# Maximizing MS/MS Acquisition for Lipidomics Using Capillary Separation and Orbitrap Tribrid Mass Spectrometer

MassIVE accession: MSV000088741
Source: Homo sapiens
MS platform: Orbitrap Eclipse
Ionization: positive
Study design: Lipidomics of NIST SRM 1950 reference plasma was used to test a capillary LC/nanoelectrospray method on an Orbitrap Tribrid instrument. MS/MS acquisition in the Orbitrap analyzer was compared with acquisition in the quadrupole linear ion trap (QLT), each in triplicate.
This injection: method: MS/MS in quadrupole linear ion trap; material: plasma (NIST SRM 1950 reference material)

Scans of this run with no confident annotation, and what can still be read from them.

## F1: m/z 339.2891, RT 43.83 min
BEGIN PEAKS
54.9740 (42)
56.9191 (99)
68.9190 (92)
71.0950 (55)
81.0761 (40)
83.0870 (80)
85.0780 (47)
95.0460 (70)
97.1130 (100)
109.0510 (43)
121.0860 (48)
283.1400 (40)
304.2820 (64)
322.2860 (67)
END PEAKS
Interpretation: Unassigned.

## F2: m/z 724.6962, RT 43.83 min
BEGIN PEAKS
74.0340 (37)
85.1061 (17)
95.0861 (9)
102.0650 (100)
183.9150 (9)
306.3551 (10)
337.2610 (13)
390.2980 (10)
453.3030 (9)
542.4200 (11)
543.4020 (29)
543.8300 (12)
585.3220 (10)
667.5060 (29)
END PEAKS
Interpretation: Best ion formula, uncertain: C49H90NO2+. Some main peaks are unassigned, so the spectrum may be mixed.

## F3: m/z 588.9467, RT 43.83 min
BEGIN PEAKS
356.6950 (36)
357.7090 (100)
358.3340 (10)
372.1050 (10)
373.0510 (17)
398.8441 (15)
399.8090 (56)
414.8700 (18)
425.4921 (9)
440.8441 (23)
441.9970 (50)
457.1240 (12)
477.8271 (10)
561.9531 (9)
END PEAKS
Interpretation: Likely inorganic or metal-containing ion. (p = 0.65)

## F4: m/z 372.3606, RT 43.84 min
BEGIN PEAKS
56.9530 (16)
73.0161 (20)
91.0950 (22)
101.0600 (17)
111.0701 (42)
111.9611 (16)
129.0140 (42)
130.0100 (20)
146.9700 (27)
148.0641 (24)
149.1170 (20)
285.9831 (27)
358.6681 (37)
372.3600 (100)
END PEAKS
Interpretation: Not annotated.

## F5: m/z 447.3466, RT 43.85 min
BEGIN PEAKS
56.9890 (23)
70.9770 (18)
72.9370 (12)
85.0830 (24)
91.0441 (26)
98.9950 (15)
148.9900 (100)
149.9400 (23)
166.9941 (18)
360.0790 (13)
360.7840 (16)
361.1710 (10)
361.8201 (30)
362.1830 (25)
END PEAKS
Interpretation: Best ion formula, uncertain: C28H47O4+. Some main peaks are unassigned, so the spectrum may be mixed.

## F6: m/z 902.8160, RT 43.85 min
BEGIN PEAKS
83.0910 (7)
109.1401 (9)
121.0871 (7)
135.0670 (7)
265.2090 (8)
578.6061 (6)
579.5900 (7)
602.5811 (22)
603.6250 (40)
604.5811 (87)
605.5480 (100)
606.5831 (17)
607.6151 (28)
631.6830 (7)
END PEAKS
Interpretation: Best ion formula, uncertain: C57H108NO6+.

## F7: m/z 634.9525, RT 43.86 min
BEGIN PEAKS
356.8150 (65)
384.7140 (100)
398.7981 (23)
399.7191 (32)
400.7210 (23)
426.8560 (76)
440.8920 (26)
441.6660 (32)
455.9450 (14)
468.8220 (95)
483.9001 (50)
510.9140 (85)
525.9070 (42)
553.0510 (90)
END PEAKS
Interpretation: Likely inorganic or metal-containing ion. (p = 0.65)

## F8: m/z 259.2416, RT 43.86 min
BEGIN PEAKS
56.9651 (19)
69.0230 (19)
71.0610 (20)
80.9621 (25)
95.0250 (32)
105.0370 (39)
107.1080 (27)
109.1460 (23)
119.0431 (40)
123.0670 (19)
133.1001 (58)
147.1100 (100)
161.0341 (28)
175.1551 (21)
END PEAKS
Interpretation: Best ion formula, uncertain: C19H31+. A better scan would help confirm this. Some main peaks are unassigned, so the spectrum may be mixed.
